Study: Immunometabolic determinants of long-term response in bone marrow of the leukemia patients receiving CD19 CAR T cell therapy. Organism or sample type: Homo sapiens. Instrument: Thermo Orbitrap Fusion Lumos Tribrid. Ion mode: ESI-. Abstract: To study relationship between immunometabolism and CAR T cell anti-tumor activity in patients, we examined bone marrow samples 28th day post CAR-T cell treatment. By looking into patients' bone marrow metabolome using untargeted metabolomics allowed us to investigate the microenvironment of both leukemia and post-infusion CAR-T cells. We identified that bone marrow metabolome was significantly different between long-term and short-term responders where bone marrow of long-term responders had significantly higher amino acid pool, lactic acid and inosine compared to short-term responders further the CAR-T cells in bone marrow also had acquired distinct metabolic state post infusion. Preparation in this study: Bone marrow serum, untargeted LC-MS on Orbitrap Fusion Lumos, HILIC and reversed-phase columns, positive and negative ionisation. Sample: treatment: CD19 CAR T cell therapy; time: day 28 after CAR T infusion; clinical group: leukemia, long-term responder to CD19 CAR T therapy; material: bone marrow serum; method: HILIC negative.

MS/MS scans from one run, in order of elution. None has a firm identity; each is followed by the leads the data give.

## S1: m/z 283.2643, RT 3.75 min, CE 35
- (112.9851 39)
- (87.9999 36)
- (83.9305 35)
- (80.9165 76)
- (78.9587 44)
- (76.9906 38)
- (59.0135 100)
Likely formula C18H36O2 ([M-H]-, ion C18H35O2-). Much of the strong signal is not assigned to this ion.

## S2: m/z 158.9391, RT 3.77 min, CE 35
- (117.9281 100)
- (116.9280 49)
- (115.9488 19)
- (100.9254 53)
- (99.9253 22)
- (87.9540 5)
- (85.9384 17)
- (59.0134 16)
Likely inorganic or metal-containing ion. (p = 0.80)

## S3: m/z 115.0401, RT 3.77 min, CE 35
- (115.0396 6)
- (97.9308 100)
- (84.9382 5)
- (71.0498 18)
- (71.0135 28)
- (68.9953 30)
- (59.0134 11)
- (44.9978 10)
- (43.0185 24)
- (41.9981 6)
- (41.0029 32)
Ion formula C5H7O3-; adduct and structure open. The spectrum may be mixed.

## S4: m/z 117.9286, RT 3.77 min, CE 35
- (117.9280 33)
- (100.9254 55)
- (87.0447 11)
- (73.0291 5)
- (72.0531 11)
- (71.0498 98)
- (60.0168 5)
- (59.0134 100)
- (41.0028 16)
No confident formula. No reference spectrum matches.

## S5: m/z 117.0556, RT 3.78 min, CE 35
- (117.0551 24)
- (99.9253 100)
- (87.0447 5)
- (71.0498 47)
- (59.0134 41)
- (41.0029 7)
Ion formula C5H9O3-; adduct and structure open.

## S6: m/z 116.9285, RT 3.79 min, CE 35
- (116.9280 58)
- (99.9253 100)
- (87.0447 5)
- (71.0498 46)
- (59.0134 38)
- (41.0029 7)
No confident formula. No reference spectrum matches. The spectrum may be mixed.

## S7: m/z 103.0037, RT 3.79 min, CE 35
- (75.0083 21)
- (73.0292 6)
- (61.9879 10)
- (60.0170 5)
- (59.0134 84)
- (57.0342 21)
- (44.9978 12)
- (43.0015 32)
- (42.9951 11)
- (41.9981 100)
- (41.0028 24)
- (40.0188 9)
Ion formula C3H3O4-; adduct and structure open. Much of the strong signal is not assigned to this ion.

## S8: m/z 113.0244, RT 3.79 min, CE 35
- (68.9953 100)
Likely formula C5H6O3 ([M-H]-, ion C5H5O3-). Much of the strong signal is not assigned to this ion. The spectrum may be mixed.

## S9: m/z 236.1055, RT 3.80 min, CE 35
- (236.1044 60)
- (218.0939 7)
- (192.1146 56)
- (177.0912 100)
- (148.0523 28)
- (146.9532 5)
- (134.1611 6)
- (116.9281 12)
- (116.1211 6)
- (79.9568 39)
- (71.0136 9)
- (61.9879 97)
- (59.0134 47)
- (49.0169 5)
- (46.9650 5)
Mass differences fit CO2 to 192.1146. Small ions: 71.0136 C3H3O2-, 59.0134 C2H3O2-. Candidate ion formulas, none certain: C9H19NO4P- (71% of fragment height). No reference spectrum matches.

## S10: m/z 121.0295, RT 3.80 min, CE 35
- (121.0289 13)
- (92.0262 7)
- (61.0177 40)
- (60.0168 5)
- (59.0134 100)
Likely formula C7H6O2 ([M-H]-, ion C7H5O2-).

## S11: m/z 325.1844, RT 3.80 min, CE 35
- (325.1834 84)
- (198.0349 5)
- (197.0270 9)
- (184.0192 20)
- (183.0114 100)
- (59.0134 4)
Tentatively 4-dodecan-6-ylbenzenesulfonic acid, CCCCCCC(CCCCC)c1ccc(S(=O)(=O)O)cc1 or a related isomer (C18H30O3S, [M-H]-). (p = 0.52).
Structure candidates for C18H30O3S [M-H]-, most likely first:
  4-dodecan-3-ylbenzenesulfonic acid, CCCCCCCCCC(CC)c1ccc(S(=O)(=O)O)cc1 (0.30)
  4-dodecan-2-ylbenzenesulfonic acid, CCCCCCCCCCC(C)c1ccc(S(=O)(=O)O)cc1 (0.09)
  4-dodecan-6-ylbenzenesulfonic acid, CCCCCCC(CCCCC)c1ccc(S(=O)(=O)O)cc1 (0.03)
  4-(4,6,8-trimethylnonan-3-yl)benzenesulfonic acid, CCC(c1ccc(S(=O)(=O)O)cc1)C(C)CC(C)CC(C)C (0.03)
  none of these (0.55)
Fragment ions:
  325.1834 = C18H29O3S- (precursor)
  197.0270 = C9H9O3S-
  184.0192 = C8H8O3S-•
  183.0114 = C8H7O3S-
  59.0134 = C2H3O2-

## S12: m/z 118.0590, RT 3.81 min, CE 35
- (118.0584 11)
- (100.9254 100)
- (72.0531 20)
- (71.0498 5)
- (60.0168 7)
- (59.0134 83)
Ion formula C5H9O3-; adduct and structure open. The selected precursor is its M+1 isotope peak. The spectrum may be mixed.

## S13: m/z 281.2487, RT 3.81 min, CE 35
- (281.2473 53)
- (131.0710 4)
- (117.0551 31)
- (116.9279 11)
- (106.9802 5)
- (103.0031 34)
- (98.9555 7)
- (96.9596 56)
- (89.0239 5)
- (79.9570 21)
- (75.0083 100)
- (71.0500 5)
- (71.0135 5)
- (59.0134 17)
Best ion formula, uncertain: C18H33O2-. Much of the strong signal is not assigned to this ion.

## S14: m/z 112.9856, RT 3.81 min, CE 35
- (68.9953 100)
Tentatively Trifluoroacetic acid, O=C(O)C(F)(F)F or a related isomer (C2HF3O2, [M-H]-). (p = 0.52).
Structure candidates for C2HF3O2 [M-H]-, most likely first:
  Trifluoroacetic acid, O=C(O)C(F)(F)F (0.49)
  none of these (0.51)
Fragment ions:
  68.9953 = CF3-

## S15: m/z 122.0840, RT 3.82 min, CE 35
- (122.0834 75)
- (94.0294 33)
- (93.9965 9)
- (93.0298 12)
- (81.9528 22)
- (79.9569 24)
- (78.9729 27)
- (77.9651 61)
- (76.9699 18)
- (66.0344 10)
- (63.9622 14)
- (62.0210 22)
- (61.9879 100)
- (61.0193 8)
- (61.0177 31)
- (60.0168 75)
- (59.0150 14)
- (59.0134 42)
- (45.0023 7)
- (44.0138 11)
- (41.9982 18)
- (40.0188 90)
Small ions: 66.0344 C4H4N-. No confident formula. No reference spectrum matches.

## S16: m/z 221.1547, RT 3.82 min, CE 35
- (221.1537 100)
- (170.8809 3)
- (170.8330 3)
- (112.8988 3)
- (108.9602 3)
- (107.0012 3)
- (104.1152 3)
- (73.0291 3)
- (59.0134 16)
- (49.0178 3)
Likely formula C14H22O2 ([M-H]-, ion C14H21O2-).

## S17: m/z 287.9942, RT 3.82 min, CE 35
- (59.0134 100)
Small ions: 59.0134 C2H3O2-. Candidate ion formulas, none certain: C8H8N3O5P2- (94% of fragment height). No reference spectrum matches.

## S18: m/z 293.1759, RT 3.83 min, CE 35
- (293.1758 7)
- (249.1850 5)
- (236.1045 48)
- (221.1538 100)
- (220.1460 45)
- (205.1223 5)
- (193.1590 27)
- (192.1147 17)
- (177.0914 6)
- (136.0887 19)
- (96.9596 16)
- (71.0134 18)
Likely CC(C)(C)C1=CC(O)(CCC(=O)O)C=C(C(C)(C)C)C1=O or a close isomer (C17H26O4, [M-H]-). (p = 0.83).
Structure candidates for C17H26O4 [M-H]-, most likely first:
  CC(C)(C)C1=CC(O)(CCC(=O)O)C=C(C(C)(C)C)C1=O (0.48)
  none of these (0.52)
Fragment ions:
  293.1758 = C17H25O4- (precursor)
  249.1850 = C16H25O2-
  236.1045 = C13H16O4-•
  221.1538 = C14H21O2-
  220.1460 = C14H20O2-•
  205.1223 = C13H17O2-
  193.1590 = C13H21O-
  192.1147 = C12H16O2-•
  177.0914 = C11H13O2-
  136.0887 = C9H12O-•
  71.0134 = C3H3O2-

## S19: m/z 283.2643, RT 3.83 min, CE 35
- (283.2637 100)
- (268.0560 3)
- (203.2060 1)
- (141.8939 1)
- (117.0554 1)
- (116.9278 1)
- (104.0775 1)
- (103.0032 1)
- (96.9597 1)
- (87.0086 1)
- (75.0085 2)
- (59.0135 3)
Likely formula C18H36O2 ([M-H]-, ion C18H35O2-).

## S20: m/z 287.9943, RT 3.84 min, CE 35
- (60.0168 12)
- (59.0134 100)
Small ions: 59.0134 C2H3O2-. Candidate ion formulas, none certain: C8H8N3O5P2- (57% of fragment height). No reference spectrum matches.

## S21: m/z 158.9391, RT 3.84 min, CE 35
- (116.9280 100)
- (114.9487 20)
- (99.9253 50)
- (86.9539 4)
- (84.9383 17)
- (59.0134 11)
Likely inorganic or metal-containing ion. (p = 0.80)

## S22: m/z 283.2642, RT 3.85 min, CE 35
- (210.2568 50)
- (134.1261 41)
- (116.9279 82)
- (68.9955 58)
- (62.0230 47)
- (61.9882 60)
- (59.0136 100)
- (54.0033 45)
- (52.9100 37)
Ion formula C18H35O2-; adduct and structure open. Much of the strong signal is not assigned to this ion.
